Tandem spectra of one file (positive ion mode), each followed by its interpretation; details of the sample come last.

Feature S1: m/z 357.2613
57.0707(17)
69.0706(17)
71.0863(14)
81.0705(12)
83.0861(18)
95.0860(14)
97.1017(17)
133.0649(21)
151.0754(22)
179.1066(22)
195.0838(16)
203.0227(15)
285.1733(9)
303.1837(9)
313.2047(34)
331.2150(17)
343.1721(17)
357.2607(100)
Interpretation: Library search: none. No confident formula. Small ions: 97.1017 C7H13+, 95.0860 C7H11+, 83.0861 C6H11+, 81.0705 C6H9+, 71.0863 C5H11+, 69.0706 C5H9+, 57.0707 C4H9+. Retention time: 1582 s.

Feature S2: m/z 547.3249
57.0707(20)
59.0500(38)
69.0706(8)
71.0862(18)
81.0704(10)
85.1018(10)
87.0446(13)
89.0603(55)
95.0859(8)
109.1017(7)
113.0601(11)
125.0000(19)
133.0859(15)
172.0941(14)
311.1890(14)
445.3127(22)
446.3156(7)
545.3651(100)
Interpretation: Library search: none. No confident formula. Small ions: 113.0601 C6H9O2+, 109.1017 C8H13+, 95.0859 C7H11+, 89.0603 C4H9O2+, 87.0446 C4H7O2+, 85.1018 C6H13+, 81.0704 C6H9+, 71.0862 C5H11+, 69.0706 C5H9+, 59.0500 C3H7O+, 57.0707 C4H9+. Often a marker: 89.0603 (polyethylene glycol unit); isomers are possible. Retention time: 1584 s.

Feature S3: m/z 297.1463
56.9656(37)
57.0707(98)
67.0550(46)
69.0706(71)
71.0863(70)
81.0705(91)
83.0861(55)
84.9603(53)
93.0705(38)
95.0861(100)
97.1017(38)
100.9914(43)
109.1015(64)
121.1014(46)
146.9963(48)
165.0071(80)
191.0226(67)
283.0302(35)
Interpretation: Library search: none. No confident formula. Small ions: 121.1014 C9H13+, 109.1015 C8H13+, 97.1017 C7H13+, 95.0861 C7H11+, 93.0705 C7H9+, 83.0861 C6H11+, 81.0705 C6H9+, 71.0863 C5H11+, 69.0706 C5H9+, 67.0550 C5H7+, 57.0707 C4H9+. Retention time: 1583 s.

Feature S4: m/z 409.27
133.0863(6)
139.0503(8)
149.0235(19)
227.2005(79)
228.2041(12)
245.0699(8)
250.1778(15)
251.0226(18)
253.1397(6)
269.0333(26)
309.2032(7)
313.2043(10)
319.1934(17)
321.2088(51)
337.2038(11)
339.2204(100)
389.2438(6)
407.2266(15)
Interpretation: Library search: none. No confident formula. Small ions: 139.0503 C6H7N2O2+, 133.0863 C6H13O3+. Retention time: 1578 s.

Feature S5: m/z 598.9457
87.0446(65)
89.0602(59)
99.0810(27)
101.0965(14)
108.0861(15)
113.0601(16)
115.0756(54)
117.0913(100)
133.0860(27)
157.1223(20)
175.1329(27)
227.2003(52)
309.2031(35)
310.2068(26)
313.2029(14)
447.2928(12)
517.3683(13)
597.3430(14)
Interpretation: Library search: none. No confident formula. Small ions: 117.0913 C6H13O2+, 115.0756 C6H11O2+, 113.0601 C6H9O2+, 101.0965 C6H13O+, 99.0810 C6H11O+, 89.0602 C4H9O2+, 87.0446 C4H7O2+. Often a marker: 89.0602 (polyethylene glycol unit); isomers are possible. Retention time: 1585 s.

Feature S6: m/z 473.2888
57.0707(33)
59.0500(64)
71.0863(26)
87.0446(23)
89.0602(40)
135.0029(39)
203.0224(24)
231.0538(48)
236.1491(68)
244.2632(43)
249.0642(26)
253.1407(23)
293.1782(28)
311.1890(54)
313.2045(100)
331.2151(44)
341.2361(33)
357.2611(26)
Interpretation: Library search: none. No confident formula. Small ions: 89.0602 C4H9O2+, 87.0446 C4H7O2+, 71.0863 C5H11+, 59.0500 C3H7O+, 57.0707 C4H9+. Often a marker: 89.0602 (polyethylene glycol unit); isomers are possible. Retention time: 1586 s.

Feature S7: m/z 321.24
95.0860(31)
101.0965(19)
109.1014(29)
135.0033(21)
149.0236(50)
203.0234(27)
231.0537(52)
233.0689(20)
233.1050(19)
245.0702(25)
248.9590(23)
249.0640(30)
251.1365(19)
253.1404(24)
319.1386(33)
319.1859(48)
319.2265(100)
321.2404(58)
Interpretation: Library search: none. No confident formula. Small ions: 109.1014 C8H13+, 101.0965 C6H13O+, 95.0860 C7H11+. Retention time: 1581 s.

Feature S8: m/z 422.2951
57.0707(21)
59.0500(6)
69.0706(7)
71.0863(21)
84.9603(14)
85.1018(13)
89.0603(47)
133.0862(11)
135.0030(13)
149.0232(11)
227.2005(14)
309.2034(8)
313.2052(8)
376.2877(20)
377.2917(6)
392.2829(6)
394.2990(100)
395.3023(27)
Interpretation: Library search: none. No confident formula. Small ions: 133.0862 C6H13O3+, 89.0603 C4H9O2+, 85.1018 C6H13+, 71.0863 C5H11+, 69.0706 C5H9+, 57.0707 C4H9+. Often a marker: 89.0603 (polyethylene glycol unit); isomers are possible. Retention time: 1578 s.

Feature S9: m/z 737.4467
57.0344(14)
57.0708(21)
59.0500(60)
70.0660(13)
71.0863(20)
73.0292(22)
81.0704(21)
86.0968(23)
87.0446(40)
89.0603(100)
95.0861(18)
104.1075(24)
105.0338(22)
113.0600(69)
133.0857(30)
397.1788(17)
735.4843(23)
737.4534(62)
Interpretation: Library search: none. No confident formula. Small ions: 113.0600 C6H9O2+, 104.1075 C5H14NO+, 95.0861 C7H11+, 89.0603 C4H9O2+, 87.0446 C4H7O2+, 86.0968 C5H12N+, 81.0704 C6H9+, 73.0292 C3H5O2+, 71.0863 C5H11+, 70.0660 C4H8N+, 59.0500 C3H7O+, 57.0344 C3H5O+. Often a marker: 104.1075 (choline), 89.0603 (polyethylene glycol unit), 86.0968 (leucine or isoleucine immonium); isomers are possible. Retention time: 1580 s.

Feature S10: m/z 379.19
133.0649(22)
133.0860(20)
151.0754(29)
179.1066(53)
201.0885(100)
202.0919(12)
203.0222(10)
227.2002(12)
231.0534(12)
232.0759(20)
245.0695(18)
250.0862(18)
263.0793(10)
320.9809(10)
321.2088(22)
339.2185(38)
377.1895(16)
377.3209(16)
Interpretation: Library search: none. No confident formula. Retention time: 1584 s.

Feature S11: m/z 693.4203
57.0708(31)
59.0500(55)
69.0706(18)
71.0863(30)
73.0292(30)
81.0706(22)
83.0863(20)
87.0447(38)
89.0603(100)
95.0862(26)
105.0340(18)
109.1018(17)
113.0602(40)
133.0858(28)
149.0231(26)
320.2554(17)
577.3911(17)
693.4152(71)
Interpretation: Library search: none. No confident formula. Small ions: 113.0602 C6H9O2+, 109.1018 C8H13+, 95.0862 C7H11+, 89.0603 C4H9O2+, 87.0447 C4H7O2+, 83.0863 C6H11+, 81.0706 C6H9+, 73.0292 C3H5O2+, 71.0863 C5H11+, 69.0706 C5H9+, 59.0500 C3H7O+. Often a marker: 89.0603 (polyethylene glycol unit); isomers are possible. Retention time: 1579 s.

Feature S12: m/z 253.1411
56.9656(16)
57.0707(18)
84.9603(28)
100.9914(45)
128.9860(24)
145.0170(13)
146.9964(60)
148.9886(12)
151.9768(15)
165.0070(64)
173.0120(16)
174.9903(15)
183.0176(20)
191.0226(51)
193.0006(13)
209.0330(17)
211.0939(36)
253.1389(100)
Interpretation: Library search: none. No confident formula. Small ions: 57.0707 C4H9+. Retention time: 1583 s.

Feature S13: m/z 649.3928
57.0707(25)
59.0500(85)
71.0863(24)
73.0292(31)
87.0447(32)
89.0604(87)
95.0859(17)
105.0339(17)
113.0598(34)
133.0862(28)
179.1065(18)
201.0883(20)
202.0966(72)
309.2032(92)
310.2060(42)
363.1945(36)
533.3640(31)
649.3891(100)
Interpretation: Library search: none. No confident formula. Small ions: 133.0862 C6H13O3+, 113.0598 C6H9O2+, 95.0859 C7H11+, 89.0604 C4H9O2+, 87.0447 C4H7O2+, 73.0292 C3H5O2+, 71.0863 C5H11+, 59.0500 C3H7O+, 57.0707 C4H9+. Often a marker: 133.0862 (polyethylene glycol unit), 89.0604 (polyethylene glycol unit); isomers are possible. Retention time: 1584 s.

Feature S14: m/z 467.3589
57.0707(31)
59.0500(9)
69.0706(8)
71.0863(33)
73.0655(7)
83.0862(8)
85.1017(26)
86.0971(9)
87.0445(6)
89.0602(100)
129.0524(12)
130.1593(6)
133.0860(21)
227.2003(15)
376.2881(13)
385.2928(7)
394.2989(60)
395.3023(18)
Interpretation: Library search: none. No confident formula. Small ions: 130.1593 C8H20N+, 89.0602 C4H9O2+, 87.0445 C4H7O2+, 86.0971 C5H12N+, 85.1017 C6H13+, 83.0862 C6H11+, 73.0655 C4H9O+, 71.0863 C5H11+, 69.0706 C5H9+, 59.0500 C3H7O+, 57.0707 C4H9+. Often a marker: 89.0602 (polyethylene glycol unit); isomers are possible. Retention time: 1578 s.

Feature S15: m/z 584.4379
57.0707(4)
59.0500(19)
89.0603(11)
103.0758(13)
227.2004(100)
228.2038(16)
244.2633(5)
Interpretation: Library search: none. No confident formula. Small ions: 103.0758 C5H11O2+, 89.0603 C4H9O2+, 59.0500 C3H7O+. Retention time: 1584 s.

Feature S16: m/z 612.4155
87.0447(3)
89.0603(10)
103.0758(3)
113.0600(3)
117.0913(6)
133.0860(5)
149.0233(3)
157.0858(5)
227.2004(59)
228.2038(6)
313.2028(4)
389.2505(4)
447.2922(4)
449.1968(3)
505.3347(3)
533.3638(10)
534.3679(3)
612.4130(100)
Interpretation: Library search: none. No confident formula. Small ions: 117.0913 C6H13O2+, 103.0758 C5H11O2+, 89.0603 C4H9O2+, 87.0447 C4H7O2+. Often a marker: 89.0603 (polyethylene glycol unit); isomers are possible. Retention time: 1586 s.

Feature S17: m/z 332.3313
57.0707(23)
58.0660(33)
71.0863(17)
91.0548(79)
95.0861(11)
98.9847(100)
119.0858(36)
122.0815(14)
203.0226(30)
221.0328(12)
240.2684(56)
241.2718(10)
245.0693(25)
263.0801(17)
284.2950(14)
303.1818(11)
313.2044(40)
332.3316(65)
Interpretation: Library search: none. No confident formula. Small ions: 122.0815 C4H12NO3+, 119.0858 C9H11+, 95.0861 C7H11+, 91.0548 C7H7+, 71.0863 C5H11+, 58.0660 C3H8N+. Often a marker: 91.0548 (benzyl or tropylium); isomers are possible. Retention time: 1581 s.

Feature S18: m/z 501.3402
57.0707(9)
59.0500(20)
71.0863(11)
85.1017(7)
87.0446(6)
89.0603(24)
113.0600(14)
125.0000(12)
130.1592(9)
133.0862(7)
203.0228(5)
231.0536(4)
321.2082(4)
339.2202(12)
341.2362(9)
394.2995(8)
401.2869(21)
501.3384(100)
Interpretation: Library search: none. No confident formula. Small ions: 133.0862 C6H13O3+, 130.1592 C8H20N+, 113.0600 C6H9O2+, 89.0603 C4H9O2+, 87.0446 C4H7O2+, 85.1017 C6H13+, 71.0863 C5H11+, 59.0500 C3H7O+. Often a marker: 133.0862 (polyethylene glycol unit), 89.0603 (polyethylene glycol unit); isomers are possible. Retention time: 1583 s.

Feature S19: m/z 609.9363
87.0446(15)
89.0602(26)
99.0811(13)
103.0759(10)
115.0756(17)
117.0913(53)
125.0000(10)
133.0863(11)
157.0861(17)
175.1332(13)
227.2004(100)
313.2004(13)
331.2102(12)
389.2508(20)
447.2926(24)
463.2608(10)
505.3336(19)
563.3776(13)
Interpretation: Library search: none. No confident formula. Small ions: 133.0863 C6H13O3+, 117.0913 C6H13O2+, 115.0756 C6H11O2+, 103.0759 C5H11O2+, 99.0811 C6H11O+, 89.0602 C4H9O2+, 87.0446 C4H7O2+. Often a marker: 89.0602 (polyethylene glycol unit); isomers are possible. Retention time: 1582 s.

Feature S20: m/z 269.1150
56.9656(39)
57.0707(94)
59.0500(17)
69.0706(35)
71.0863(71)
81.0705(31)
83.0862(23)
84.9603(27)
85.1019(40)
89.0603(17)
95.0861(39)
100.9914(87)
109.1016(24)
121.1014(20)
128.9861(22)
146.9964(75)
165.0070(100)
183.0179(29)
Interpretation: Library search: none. No confident formula. Small ions: 121.1014 C9H13+, 109.1016 C8H13+, 95.0861 C7H11+, 89.0603 C4H9O2+, 85.1019 C6H13+, 83.0862 C6H11+, 81.0705 C6H9+, 71.0863 C5H11+, 69.0706 C5H9+, 59.0500 C3H7O+, 57.0707 C4H9+. Often a marker: 89.0603 (polyethylene glycol unit); isomers are possible. Retention time: 1584 s.

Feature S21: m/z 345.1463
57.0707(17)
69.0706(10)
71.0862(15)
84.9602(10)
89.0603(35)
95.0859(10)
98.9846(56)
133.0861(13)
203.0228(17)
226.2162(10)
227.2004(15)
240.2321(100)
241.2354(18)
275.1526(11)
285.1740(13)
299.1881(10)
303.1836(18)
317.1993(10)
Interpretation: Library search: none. No confident formula. Small ions: 95.0859 C7H11+, 89.0603 C4H9O2+, 71.0862 C5H11+, 69.0706 C5H9+, 57.0707 C4H9+. Often a marker: 89.0603 (polyethylene glycol unit); isomers are possible. Retention time: 1583 s.

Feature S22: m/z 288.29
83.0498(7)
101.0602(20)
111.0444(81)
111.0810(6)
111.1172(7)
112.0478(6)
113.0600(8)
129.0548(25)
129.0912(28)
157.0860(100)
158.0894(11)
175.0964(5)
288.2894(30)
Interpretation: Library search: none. No confident formula. Small ions: 83.0498 C5H7O+. Retention time: 1583 s.

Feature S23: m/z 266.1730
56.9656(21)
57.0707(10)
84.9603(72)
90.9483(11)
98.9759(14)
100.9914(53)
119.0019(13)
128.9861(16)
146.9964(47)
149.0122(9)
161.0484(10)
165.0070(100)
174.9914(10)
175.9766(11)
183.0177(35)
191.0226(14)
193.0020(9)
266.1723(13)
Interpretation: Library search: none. No confident formula. Small ions: 57.0707 C4H9+. Retention time: 1580 s.

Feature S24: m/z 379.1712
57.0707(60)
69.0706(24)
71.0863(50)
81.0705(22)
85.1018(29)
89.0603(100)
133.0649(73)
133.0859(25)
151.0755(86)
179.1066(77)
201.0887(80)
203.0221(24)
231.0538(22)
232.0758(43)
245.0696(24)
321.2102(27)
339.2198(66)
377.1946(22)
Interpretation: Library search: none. No confident formula. Small ions: 89.0603 C4H9O2+, 85.1018 C6H13+, 81.0705 C6H9+, 71.0863 C5H11+, 69.0706 C5H9+, 57.0707 C4H9+. Often a marker: 89.0603 (polyethylene glycol unit); isomers are possible. Retention time: 1581 s.

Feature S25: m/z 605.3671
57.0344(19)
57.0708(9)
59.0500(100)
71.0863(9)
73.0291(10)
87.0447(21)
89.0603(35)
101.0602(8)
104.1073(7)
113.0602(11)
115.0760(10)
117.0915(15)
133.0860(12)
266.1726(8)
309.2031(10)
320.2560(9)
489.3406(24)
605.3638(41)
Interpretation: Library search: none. No confident formula. Small ions: 117.0915 C6H13O2+, 115.0760 C6H11O2+, 113.0602 C6H9O2+, 104.1073 C5H14NO+, 101.0602 C5H9O2+, 89.0603 C4H9O2+, 87.0447 C4H7O2+, 73.0291 C3H5O2+, 71.0863 C5H11+, 59.0500 C3H7O+, 57.0344 C3H5O+. Often a marker: 89.0603 (polyethylene glycol unit); isomers are possible. Retention time: 1583 s.

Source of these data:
Sample origin: Theonella swinhoei
Acquired on: Q Exactive
Preparation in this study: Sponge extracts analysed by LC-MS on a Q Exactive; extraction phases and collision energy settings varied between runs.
Dataset: Theonella swinhoei (white chemotype)
Repository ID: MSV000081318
